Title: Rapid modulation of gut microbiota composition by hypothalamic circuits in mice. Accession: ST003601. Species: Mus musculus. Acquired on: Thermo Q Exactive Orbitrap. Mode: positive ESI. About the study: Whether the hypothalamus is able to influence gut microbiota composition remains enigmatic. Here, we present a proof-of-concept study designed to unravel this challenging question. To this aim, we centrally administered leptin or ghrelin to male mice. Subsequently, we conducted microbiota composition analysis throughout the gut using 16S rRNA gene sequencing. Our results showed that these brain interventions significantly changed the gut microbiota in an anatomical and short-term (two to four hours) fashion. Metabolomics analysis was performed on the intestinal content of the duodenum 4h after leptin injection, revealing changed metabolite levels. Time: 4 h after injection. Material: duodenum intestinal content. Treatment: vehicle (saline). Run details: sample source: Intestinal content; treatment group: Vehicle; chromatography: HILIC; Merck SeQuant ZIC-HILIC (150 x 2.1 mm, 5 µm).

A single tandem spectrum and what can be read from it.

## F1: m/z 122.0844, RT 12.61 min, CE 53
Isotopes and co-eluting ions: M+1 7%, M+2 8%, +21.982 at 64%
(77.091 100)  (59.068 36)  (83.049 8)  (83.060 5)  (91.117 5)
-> Fragments with one fitting formula: 83.060 C4H7N2+. Formula: undetermined. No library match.
